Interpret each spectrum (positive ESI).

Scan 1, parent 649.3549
84.0450|399 [C4H6NO+]
86.0970|1000 [C5H12N+]
101.0714|394 [C4H9N2O+]
102.0554|194 [C4H8NO2+]
116.0709|448 [C5H10NO2+]
120.0810|549
180.1018|203 [C10H14NO2+]
215.1390|429 [C10H19N2O3+]
243.1339|294 [C11H19N2O4+]
357.1768|328 [C15H25N4O6+]
-> Ion formula probably C31H49N6O9+. Estimated probability 0.72. tR 5.8 min.

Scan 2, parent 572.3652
84.0450|135 [C4H6NO+]
86.0970|1000 [C5H12N+]
116.0709|331 [C5H10NO2+]
146.1176|200 [C7H16NO2+]
176.0918|144 [C7H14NO4+]
199.1805|192 [C11H23N2O+]
215.1391|348 [C10H19N2O3+]
227.1753|143 [C12H23N2O2+]
243.1339|349 [C11H19N2O4+]
356.2182|144 [C17H30N3O5+]
-> C27H50N5O8+; most likely C27H49N5O8 as [M+H]+. No structure assigned. Estimated probability 0.81. tR 5.8 min.

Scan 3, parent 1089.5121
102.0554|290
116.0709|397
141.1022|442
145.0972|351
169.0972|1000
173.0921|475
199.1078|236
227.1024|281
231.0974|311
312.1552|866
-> By mass alone: 173.0921 C7H13N2O3+, 169.0972 C8H13N2O2+, 145.0972 C6H13N2O2+, 141.1022 C7H13N2O+, 116.0709 C5H10NO2+, 102.0554 C4H8NO2+. tR 5.8 min.

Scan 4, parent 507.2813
84.0450|206 [C4H6NO+]
86.0970|956 [C5H12N+]
116.0709|497 [C5H10NO2+]
120.0810|484
155.0816|460 [C7H11N2O2+]
180.1020|807 [C10H14NO2+]
187.1078|764 [C8H15N2O3+]
215.1027|1000 [C9H15N2O4+]
293.1859|391 [C16H25N2O3+]
305.1497|152 [C16H21N2O4+]
-> [M+H]+ of C25H38N4O7; a weak lead is CC(C)CC(NC(=O)C(NC(=O)C(N)CCC(=O)O)C(C)C)C(=O)NC(Cc1ccccc1)C(=O)O or something close to it. This scan alone may not settle the call. Estimated probability 0.50. tR 5.9 min.

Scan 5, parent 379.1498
86.0970|155 [C5H12N+]
217.0973|95 [C12H13N2O2+]
241.0973|134 [C14H13N2O2+]
245.0922|79 [C13H13N2O3+]
259.1077|164 [C14H15N2O3+]
273.1234|193 [C15H17N2O3+]
291.1339|569 [C15H19N2O4+ (loss of C3H4O3)]
319.1285|99 [C16H19N2O5+ (loss of C2H4O2)]
351.1550|238 [C17H23N2O6+ (loss of CO)]
379.1498|1000 [C18H23N2O7+ precursor]
-> Ion formula probably C18H23N2O7+. Estimated probability 0.59. tR 5.9 min.

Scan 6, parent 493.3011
86.0970|1000 [C5H12N+]
116.0709|246 [C5H10NO2+]
120.0810|894
143.1179|296 [C7H15N2O+]
146.1176|258 [C7H16NO2+]
173.1285|261 [C8H17N2O2+]
180.1019|380 [C10H14NO2+]
187.1441|640 [C9H19N2O2+]
215.1390|495 [C10H19N2O3+]
293.1858|246 [C16H25N2O3+]
-> C25H41N4O6+; most likely C25H40N4O6 as [M+H]+. No structure assigned. Estimated probability 0.79. tR 5.9 min.

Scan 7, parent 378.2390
84.0562|23 [C3H6N3+]
86.0970|76 [C5H12N+]
96.0561|57 [C4H6N3+]
112.0873|39 [C5H10N3+]
114.0665|56 [C4H8N3O+]
120.0810|51
328.2019|117 [C19H26N3O2+ (loss of CH6O2)]
346.2125|242 [C19H28N3O3+ (loss of CH4O)]
360.2279|74 [C20H30N3O3+ (loss of H2O)]
378.2383|1000 [C20H32N3O4+ precursor]
-> Ion formula probably C20H32N3O4+. Estimated probability 0.82. tR 5.9 min.

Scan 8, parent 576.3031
86.0970|522 [C5H12N+]
102.0554|249 [C4H8NO2+]
120.0810|623
146.1176|250 [C7H16NO2+]
155.0815|501 [C7H11N2O2+]
177.1023|389 [C10H13N2O+]
205.0972|179 [C11H13N2O2+]
233.1284|286 [C13H17N2O2+]
243.1703|1000 [C12H23N2O3+]
261.1234|197 [C14H17N2O3+]
-> Ion formula probably C28H42N5O8+. This ion alone may not settle the call. Estimated probability 0.64. tR 5.9 min.

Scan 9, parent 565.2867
84.0450|373 [C4H6NO+]
86.0970|1000 [C5H12N+]
116.0709|904 [C5H10NO2+]
120.0810|562
136.0757|610 [C8H10NO+]
146.1176|326 [C7H16NO2+]
211.1441|467 [C11H19N2O2+]
215.1390|394 [C10H19N2O3+]
217.0973|345 [C12H13N2O2+]
229.1546|591 [C11H21N2O3+]
-> C27H41N4O9+; most likely C27H40N4O9 as [M+H]+. No structure assigned. Estimated probability 0.76. tR 6.0 min.

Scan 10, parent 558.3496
86.0970|1000 [C5H12N+]
116.0709|592 [C5H10NO2+]
146.1176|288 [C7H16NO2+]
157.1335|217 [C8H17N2O+]
173.0921|302 [C7H13N2O3+]
201.0870|474 [C8H13N2O4+]
201.1232|237 [C9H17N2O3+]
215.1390|245 [C10H19N2O3+]
300.1573|256
314.1709|464 [C14H24N3O5+]
-> C26H48N5O8+; most likely C26H47N5O8 as [M+H]+. No structure assigned. Estimated probability 0.81. tR 6.0 min.

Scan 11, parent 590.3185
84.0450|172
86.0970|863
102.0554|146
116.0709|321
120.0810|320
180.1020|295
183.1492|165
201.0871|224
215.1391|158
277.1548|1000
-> By mass alone: 116.0709 C5H10NO2+, 102.0554 C4H8NO2+. tR 6.0 min.

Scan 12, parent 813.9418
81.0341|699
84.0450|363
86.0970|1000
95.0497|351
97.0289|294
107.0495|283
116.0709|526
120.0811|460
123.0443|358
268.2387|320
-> By mass alone: 123.0443 C7H7O2+, 116.0709 C5H10NO2+, 107.0495 C7H7O+, 97.0289 C5H5O2+. tR 6.0 min.

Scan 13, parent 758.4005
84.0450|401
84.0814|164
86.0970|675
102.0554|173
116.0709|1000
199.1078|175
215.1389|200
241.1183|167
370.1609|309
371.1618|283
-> By mass alone: 116.0709 C5H10NO2+, 102.0554 C4H8NO2+. tR 6.0 min.

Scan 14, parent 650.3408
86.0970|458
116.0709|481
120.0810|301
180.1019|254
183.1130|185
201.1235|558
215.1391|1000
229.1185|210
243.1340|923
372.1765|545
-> By mass alone: 116.0709 C5H10NO2+. tR 6.0 min.

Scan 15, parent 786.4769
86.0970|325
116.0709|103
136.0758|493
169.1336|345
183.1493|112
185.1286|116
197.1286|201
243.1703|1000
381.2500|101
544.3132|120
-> By mass alone: 169.1336 C9H17N2O+, 136.0758 C8H10NO+, 116.0709 C5H10NO2+. Commonly read as 136.0758 (tyrosine immonium), though other structures fit. tR 6.1 min.

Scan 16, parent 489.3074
86.0970|439 [C5H12N+]
120.0810|1000
146.1176|336 [C7H16NO2+]
169.1336|643 [C9H17N2O+]
197.1285|567 [C10H17N2O2+]
217.1337|862 [C13H17N2O+]
245.1287|506 [C14H17N2O2+]
293.1858|417 [C16H25N2O3+]
390.2389|340 [C21H32N3O4+ (loss of C5H9NO)]
489.3086|315 [C26H41N4O5+ precursor]
-> Ion formula probably C26H41N4O5+. Estimated probability 0.64. tR 6.1 min.

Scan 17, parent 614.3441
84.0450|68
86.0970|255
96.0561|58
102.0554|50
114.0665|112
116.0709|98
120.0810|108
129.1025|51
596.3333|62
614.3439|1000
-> Precursor loses H2O to 596.3333. By mass alone: 116.0709 C5H10NO2+, 114.0665 C4H8N3O+, 102.0554 C4H8NO2+, 96.0561 C4H6N3+. tR 6.1 min.

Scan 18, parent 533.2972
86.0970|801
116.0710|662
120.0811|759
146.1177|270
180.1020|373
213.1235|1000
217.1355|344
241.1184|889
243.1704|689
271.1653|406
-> By mass alone: 146.1177 C7H16NO2+, 116.0710 C5H10NO2+. tR 6.2 min.

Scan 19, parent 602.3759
84.0450|106 [C4H6NO+]
86.0970|1000 [C5H12N+]
104.0533|136
104.0711|96 [C4H10NO2+]
116.0710|262 [C5H10NO2+]
146.1177|202 [C7H16NO2+]
187.1443|122 [C9H19N2O2+]
215.1391|951 [C10H19N2O3+]
243.1341|376 [C11H19N2O4+]
247.1653|136 [C11H23N2O4+]
-> C28H52N5O9+; most likely C28H51N5O9 as [M+H]+. No structure assigned. Estimated probability 0.86. tR 6.2 min.

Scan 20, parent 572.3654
84.0450|266 [C4H6NO+]
86.0970|1000 [C5H12N+]
116.0710|836 [C5H10NO2+]
143.1180|196 [C7H15N2O+]
146.1177|322 [C7H16NO2+]
187.1079|179 [C8H15N2O3+]
211.1443|183 [C11H19N2O2+]
215.1030|305 [C9H15N2O4+]
229.1547|244 [C11H21N2O3+]
314.1711|498 [C14H24N3O5+]
-> C27H50N5O8+; most likely C27H49N5O8 as [M+H]+. No structure assigned. Estimated probability 0.81. tR 6.2 min.

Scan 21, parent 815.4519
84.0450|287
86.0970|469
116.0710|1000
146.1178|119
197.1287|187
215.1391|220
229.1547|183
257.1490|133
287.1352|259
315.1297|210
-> By mass alone: 146.1178 C7H16NO2+, 116.0710 C5H10NO2+. tR 6.2 min.

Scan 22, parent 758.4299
84.0450|246 [C4H6NO+]
86.0970|719 [C5H12N+]
102.0554|236 [C4H8NO2+]
116.0709|1000 [C5H10NO2+]
141.0659|312 [C6H9N2O2+]
173.0922|363 [C7H13N2O3+]
201.0870|881 [C8H13N2O4+]
201.1233|280 [C9H17N2O3+]
258.1085|362 [C10H16N3O5+]
401.1644|242
-> Ion formula probably C34H60N7O12+. Estimated probability 0.68. tR 6.2 min.

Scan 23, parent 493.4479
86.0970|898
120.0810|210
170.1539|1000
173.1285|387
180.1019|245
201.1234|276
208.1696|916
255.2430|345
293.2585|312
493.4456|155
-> By mass alone: 173.1285 C8H17N2O2+, 170.1539 C10H20NO+. tR 6.2 min.

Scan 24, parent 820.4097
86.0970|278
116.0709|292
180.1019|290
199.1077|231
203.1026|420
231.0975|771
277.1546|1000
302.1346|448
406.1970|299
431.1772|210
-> By mass alone: 116.0709 C5H10NO2+. tR 6.3 min.

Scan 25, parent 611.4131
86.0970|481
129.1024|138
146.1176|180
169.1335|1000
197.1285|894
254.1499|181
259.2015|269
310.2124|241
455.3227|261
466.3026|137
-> By mass alone: 169.1335 C9H17N2O+, 146.1176 C7H16NO2+. tR 6.3 min.

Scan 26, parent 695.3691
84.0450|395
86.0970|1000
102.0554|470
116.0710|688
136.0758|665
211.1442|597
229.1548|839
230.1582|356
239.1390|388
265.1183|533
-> C33H52N5O11+; most likely C33H51N5O11 as [M+H]+. No structure assigned. What was isolated is the M+1 isotope of that ion. Estimated probability 0.75. tR 6.3 min.

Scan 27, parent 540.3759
86.0970|481 [C5H12N+]
146.1176|240 [C7H16NO2+]
157.1336|178 [C8H17N2O+]
183.1493|1000 [C10H19N2O+]
185.1285|139 [C9H17N2O2+]
211.1441|641 [C11H19N2O2+]
282.1812|712 [C14H24N3O3+]
367.2705|140 [C19H35N4O3+]
395.2654|184 [C20H35N4O4+]
540.3775|107 [C27H50N5O6+ precursor]
-> Ion formula probably C27H50N5O6+. Estimated probability 0.56. tR 6.3 min.

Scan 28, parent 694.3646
86.0970|578 [C5H12N+]
102.0554|392 [C4H8NO2+]
116.0709|394 [C5H10NO2+]
136.0757|718 [C8H10NO+]
211.1440|700 [C11H19N2O2+]
229.1546|1000 [C11H21N2O3+]
239.1389|505 [C12H19N2O3+]
265.1182|722 [C13H17N2O4+]
368.1816|416 [C17H26N3O6+]
386.1920|391 [C17H28N3O7+]
-> C33H52N5O11+; most likely C33H51N5O11 as [M+H]+. No structure assigned. Estimated probability 0.82. tR 6.3 min.

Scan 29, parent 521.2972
86.0970|448 [C5H12N+]
120.0810|1000
146.1175|327 [C7H16NO2+]
169.0972|213 [C8H13N2O2+]
180.1019|120 [C10H14NO2+]
201.1233|518 [C9H17N2O3+]
215.1390|215 [C10H19N2O3+]
229.1183|397 [C10H17N2O4+]
249.1233|147 [C13H17N2O3+]
293.1857|348 [C16H25N2O3+]
-> C26H41N4O7+; most likely C26H40N4O7 as [M+H]+. No structure assigned. Estimated probability 0.81. tR 6.3 min.

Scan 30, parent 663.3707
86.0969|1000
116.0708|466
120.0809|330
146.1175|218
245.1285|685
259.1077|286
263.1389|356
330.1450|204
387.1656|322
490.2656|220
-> By mass alone: 146.1175 C7H16NO2+, 116.0708 C5H10NO2+, 86.0969 C5H12N+. Commonly read as 86.0969 (leucine or isoleucine immonium), though other structures fit. tR 6.3 min.

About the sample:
Source given for the study: Lingulodinium
Instrument: Q Exactive
Material: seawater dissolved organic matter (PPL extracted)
Method: positive mode
Setting: coastal pier, red tide bloom
Study: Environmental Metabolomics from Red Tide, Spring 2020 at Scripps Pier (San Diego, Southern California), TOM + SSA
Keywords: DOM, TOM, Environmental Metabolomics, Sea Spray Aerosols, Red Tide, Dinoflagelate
